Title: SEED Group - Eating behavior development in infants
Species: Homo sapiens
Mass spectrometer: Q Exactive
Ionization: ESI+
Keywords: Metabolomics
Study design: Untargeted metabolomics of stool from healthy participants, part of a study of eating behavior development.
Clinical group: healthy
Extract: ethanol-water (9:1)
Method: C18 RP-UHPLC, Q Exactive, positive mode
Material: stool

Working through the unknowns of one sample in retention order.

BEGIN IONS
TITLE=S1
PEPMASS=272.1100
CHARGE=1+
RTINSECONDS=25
70.065 149 C4H8N+
72.081 42 C4H10N+
84.081 84 C5H10N+
86.096 77 C5H12N+
89.060 44 C4H9O2+
103.039 73 C4H7O3+
104.042 49
116.070 54 C5H10NO2+
126.055 46 C6H8NO2+
126.066 77
127.086 53
139.050 60
140.082 65
175.119 65
198.087 42
237.159 66
254.131 37
272.110 999 C10H19NNaO6+ (precursor)
END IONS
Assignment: Ion formula probably C10H19NNaO6+. Another ion of the same compound would help confirm this. Confidence 0.85.

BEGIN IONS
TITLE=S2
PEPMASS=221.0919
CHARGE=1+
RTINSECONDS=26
72.081 451
90.055 639 C3H8NO2+
116.034 103 C4H6NO3+
116.070 105 C5H10NO2+
130.065 378 C9H8N+ (loss of C2H5NO3)
132.044 150 C8H6NO+ (loss of C3H7NO2)
157.076 486 C10H9N2+ (loss of CH2O2 + H2O)
158.060 588 C10H8NO+ (loss of CH5NO2)
160.097 75
175.086 999 C10H11N2O+ (loss of CH2O2)
184.097 126
186.112 128
192.078 109
193.074 159 C10H11NO3+•
202.107 163
203.081 390 C11H11N2O2+ (loss of H2O)
204.123 76
221.092 103 C11H13N2O3+ (precursor)
END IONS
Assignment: Tentatively Oxindolylalanine, NC(CC1C(=O)Nc2ccccc21)C(=O)O (C11H12N2O3, [M+H]+). Confidence 0.53.
Structure candidates for C11H12N2O3 [M+H]+, most likely first: 0.53 Oxindolylalanine, NC(CC1C(=O)Nc2ccccc21)C(=O)O; 0.04 2-(3-amino-2-oxo-3,4-dihydro-1H-quinolin-4-yl)acetic acid, NC1C(=O)Nc2ccccc2C1CC(=O)O; 0.04 2-amino-3-(3-hydroxyindol-3-yl)propanoic acid, NC(CC1(O)C=Nc2ccccc21)C(=O)O; 0.04 O=C(O)C1CC2(O)c3ccccc3NC2N1; 0.35 none of these

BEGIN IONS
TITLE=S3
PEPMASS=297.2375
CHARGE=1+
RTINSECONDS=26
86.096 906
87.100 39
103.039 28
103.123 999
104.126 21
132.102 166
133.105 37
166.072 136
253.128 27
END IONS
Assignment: Low-mass fragments fit 103.123 C5H15N2+, 86.096 C5H12N+. Often a marker: 86.096 (leucine or isoleucine immonium); isomers are possible. No confident formula. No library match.

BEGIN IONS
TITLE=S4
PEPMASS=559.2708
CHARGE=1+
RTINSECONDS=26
70.065 794 C4H8N+
72.081 999 C4H10N+
75.044 412 C3H7O2+
81.034 206 C5H5O+
85.028 177 C4H5O2+
89.107 240 C4H13N2+
138.055 190 C7H8NO2+
150.091 520 C9H12NO+
167.118 535 C9H15N2O+
179.034 190 C9H7O4+
180.102 237 C10H14NO2+
198.112 376 C10H16NO3+
215.139 246 C10H19N2O3+
216.123 189 C10H18NO4+
360.165 215
377.192 255 C16H29N2O8+
541.261 192 C22H41N2O13+ (loss of H2O)
559.271 354 C22H43N2O14+ (precursor)
END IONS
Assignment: Ion formula probably C22H43N2O14+. Another ion of the same compound would help confirm this. Confidence 0.73.

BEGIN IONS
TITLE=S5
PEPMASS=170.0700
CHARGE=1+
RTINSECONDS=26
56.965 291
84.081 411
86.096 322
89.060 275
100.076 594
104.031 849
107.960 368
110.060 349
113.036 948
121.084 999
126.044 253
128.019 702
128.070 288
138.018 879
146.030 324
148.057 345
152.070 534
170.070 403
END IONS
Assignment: Low-mass fragments fit 110.060 C6H8NO+, 100.076 C5H10NO+, 89.060 C4H9O2+. Often a marker: 89.060 (polyethylene glycol unit); isomers are possible. No confident formula. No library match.

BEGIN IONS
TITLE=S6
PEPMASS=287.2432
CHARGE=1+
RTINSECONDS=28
72.081 51 C4H10N+
75.044 26
86.096 22
100.076 999 C5H10NO+
101.079 24
171.149 955 C9H19N2O+
172.153 39
269.233 48 C14H29N4O+ (loss of H2O)
287.243 201 C14H31N4O2+ (precursor)
END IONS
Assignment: [M+H]+ of C14H30N4O2, probably N1,N12-Diacetylspermine, CC(=O)NCCCNCCCCNCCCNC(C)=O. Likely class: Carboximidic acids and derivatives. Confidence 0.73.
Structure candidates for C14H30N4O2 [M+H]+, most likely first: 0.73 N1,N12-Diacetylspermine, CC(=O)NCCCNCCCCNCCCNC(C)=O; 0.27 none of these

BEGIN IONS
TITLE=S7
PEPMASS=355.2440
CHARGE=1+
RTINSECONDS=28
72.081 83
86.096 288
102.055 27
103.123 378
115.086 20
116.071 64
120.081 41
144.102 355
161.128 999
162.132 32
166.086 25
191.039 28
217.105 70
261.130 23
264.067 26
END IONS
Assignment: Low-mass fragments fit 161.128 C7H17N2O2+, 144.102 C7H14NO2+, 116.071 C5H10NO2+, 103.123 C5H15N2+, 86.096 C5H12N+, 72.081 C4H10N+. Often a marker: 86.096 (leucine or isoleucine immonium); isomers are possible. No confident formula. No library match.

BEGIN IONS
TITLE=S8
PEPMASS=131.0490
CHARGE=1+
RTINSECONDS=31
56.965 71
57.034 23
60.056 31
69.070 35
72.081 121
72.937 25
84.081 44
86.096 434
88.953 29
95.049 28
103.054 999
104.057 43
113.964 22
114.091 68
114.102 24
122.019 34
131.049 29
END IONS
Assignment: Neutral losses: CO to 103.054. Low-mass fragments fit 103.054 C8H7+. No confident formula. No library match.

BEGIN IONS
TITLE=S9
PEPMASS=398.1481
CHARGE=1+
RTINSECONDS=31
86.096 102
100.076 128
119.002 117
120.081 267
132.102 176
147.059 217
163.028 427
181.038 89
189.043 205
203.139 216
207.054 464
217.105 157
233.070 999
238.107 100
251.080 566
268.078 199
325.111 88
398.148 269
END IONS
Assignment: Low-mass fragments fit 132.102 C6H14NO2+, 120.081 C8H10N+, 100.076 C5H10NO+, 86.096 C5H12N+. Often a marker: 120.081 (phenylalanine immonium); isomers are possible. No confident formula. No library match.

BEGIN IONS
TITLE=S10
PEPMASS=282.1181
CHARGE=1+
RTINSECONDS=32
72.081 38
86.096 29
88.076 109 C4H10NO+
88.112 233
89.060 65 C4H9O2+
120.066 82 C4H10NO3+
133.086 30
136.062 760 C5H6N5+
137.065 68
162.041 507 C6H4N5O+
163.044 59
166.072 999 C6H8N5O+
167.021 26
195.123 45
211.047 28
235.074 32
237.062 60 C9H9N4O4+ (loss of C2H7N)
255.073 34
END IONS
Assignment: Ion formula probably C11H16N5O4+. A better scan would help confirm this. Confidence 0.75.

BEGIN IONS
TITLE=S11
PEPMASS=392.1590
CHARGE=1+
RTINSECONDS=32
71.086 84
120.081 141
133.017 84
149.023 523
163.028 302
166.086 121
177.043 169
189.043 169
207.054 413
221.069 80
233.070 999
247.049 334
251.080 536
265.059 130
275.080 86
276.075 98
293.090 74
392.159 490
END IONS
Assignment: Low-mass fragments fit 120.081 C8H10N+, 71.086 C5H11+. No confident formula. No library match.

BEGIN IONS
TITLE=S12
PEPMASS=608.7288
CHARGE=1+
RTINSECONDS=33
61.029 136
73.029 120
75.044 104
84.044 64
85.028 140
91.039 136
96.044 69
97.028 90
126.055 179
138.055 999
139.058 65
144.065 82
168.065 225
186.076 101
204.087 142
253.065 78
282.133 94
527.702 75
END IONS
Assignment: Low-mass fragments fit 144.065 C6H10NO3+, 138.055 C7H8NO2+, 91.039 C3H7O3+, 85.028 C4H5O2+, 84.044 C4H6NO+, 75.044 C3H7O2+, 73.029 C3H5O2+, 61.029 C2H5O2+. No confident formula. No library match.

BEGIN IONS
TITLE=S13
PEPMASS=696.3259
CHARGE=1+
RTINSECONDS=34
75.044 74 C3H7O2+
84.044 205 C4H6NO+
86.096 294 C5H12N+
126.055 798 C6H8NO2+
138.055 191 C7H8NO2+
155.118 85 C8H15N2O+
168.066 92 C8H10NO3+
183.113 123 C9H15N2O2+
186.076 84 C8H12NO4+
200.139 999 C9H18N3O2+
204.087 310 C8H14NO5+
228.134 754 C10H18N3O3+
243.134 46 C11H19N2O4+
313.138 45 C14H21N2O6+
329.182 60 C14H25N4O5+
347.193 229 C14H27N4O6+
431.212 70
550.273 44 C22H40N5O11+
END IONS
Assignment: Ion C28H50N5O15+, likely [M+H]+ of C28H49N5O15; structure open. Confidence 0.79.
Structure candidates for C28H49N5O15 [M+H]+, most likely first: 0.12 CC(=O)NC1C(NC(=O)CC(N)C(=O)NC(CC(C)C)C(=O)NC(C(=O)O)C(C)OC2OC(C)C(O)C(O)C2O)OC(CO)C(O)C1O (in silico); 0.88 none of these

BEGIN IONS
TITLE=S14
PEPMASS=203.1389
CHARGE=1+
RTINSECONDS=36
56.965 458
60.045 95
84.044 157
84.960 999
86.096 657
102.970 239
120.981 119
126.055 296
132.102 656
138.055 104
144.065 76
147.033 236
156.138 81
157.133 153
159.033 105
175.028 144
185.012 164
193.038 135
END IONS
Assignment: Ion C9H19N2O3+, likely [M+H]+ of C9H18N2O3; structure open. Some main peaks are unassigned, so the spectrum may be mixed.

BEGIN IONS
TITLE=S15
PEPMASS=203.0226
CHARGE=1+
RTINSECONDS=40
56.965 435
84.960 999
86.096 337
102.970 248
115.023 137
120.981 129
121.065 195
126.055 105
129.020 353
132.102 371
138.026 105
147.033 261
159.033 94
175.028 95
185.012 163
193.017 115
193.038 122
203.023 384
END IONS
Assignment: Reads as calcium adduct ion (CaC6H11O5+). Confidence 0.56.

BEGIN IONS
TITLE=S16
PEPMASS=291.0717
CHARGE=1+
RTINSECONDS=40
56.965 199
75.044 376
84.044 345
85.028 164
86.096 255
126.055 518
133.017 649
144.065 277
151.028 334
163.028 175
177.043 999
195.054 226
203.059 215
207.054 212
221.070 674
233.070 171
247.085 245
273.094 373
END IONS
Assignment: Reads as calcium adduct ion (CaC8H20O7Na+). Confidence 0.53.

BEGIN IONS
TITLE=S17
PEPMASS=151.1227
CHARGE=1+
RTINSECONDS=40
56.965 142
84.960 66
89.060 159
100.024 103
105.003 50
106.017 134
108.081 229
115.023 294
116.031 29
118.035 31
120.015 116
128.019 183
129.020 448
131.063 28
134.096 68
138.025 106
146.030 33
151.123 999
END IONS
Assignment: Ion formula probably C9H15N2+. A better scan would help confirm this. Some main peaks are unassigned, so the spectrum may be mixed.

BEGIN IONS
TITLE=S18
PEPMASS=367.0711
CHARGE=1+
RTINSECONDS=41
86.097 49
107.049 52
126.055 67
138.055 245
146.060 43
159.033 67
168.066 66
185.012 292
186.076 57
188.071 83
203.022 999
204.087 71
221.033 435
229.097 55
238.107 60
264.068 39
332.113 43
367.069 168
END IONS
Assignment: Low-mass fragments fit 168.066 C8H10NO3+, 138.055 C7H8NO2+. Candidate ion formulas, none certain: C14H15N4O6S+ 0.10. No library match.

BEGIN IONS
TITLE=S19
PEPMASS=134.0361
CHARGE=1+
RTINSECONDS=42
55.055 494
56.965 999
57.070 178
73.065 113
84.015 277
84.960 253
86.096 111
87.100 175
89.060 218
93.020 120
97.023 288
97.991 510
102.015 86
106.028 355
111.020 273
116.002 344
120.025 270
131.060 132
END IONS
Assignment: Reads as calcium adduct ion (CaC2H10N2O2+). Confidence 0.63.

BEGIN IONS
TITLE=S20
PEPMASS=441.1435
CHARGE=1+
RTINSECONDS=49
85.029 84 C4H5O2+
91.039 59 C3H7O3+
92.049 89 C6H6N+
94.065 190 C6H8N+
108.044 379 C6H6NO+
118.065 80 C8H8N+
122.060 62 C7H8NO+
124.087 399 C6H10N3+
156.011 120 C6H6NO2S+
204.044 707
207.054 98 C5H11N4O3S+
233.069 127 C7H13N4O3S+
254.101 189 C12H16NO5+
256.118 62 C12H18NO5+
261.130 83 C16H21OS+
277.096 268 C9H17N4O4S+
279.091 222 C12H15N4O2S+
441.144 999 C18H25N4O7S+ (precursor)
END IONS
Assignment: Tentatively Cc1cc(C)nc(NS(=O)(=O)c2ccc(NC3OC(CO)C(O)C(O)C3O)cc2)n1 (C18H24N4O7S, [M+H]+). Likely class: Benzene and substituted derivatives. Confidence 0.70.
Structure candidates for C18H24N4O7S [M+H]+, most likely first: 0.70 Cc1cc(C)nc(NS(=O)(=O)c2ccc(NC3OC(CO)C(O)C(O)C3O)cc2)n1; 0.30 none of these

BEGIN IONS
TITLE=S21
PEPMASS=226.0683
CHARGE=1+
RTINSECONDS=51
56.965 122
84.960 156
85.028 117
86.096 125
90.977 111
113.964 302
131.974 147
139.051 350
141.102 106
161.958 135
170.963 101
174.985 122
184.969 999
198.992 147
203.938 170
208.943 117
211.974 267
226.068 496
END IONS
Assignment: The ion is C8H13NNaO5+. Another ion of the same compound would help confirm this. Some main peaks are unassigned, so the spectrum may be mixed.

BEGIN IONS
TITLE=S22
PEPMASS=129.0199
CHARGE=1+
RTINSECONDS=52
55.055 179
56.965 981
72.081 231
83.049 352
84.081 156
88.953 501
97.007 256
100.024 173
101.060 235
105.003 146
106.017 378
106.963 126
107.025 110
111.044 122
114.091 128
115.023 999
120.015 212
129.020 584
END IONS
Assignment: No confident formula. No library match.

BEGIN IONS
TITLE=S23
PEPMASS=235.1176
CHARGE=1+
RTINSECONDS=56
56.965 92
59.050 135 C3H7O+
84.960 138
87.044 535 C4H7O2+
89.060 507 C4H9O2+
103.039 999 C4H7O3+
103.075 83 C5H11O2+
121.086 250
131.070 245 C6H11O3+
133.086 298
163.028 140
189.043 122
190.122 239
193.017 108
207.054 220
207.123 83 C9H19O5+ (loss of CO)
211.028 82
216.055 82
END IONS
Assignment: Ion formula probably C10H19O6+. Confidence 0.81.
Structure candidates, most likely first: 0.11 O=C1COCCOCCOCCOCCO1 as [M+H]+ (in silico); 0.03 O=C(CO)OCCOCCOCCOCCO as [M+H-H2O]+; 0.86 none of these

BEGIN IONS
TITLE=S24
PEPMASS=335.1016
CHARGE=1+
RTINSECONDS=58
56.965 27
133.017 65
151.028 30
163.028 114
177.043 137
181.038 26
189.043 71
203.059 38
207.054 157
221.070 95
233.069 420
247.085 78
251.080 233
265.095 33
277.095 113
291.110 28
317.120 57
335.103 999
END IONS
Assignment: Reads as metal adduct ion. Confidence 0.61.

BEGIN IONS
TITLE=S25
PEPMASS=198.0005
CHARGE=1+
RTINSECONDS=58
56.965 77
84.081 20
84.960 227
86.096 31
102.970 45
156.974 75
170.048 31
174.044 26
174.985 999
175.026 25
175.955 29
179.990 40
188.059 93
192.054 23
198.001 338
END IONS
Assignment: Reads as calcium adduct ion (CaC5H8N3OS+). Confidence 0.62.
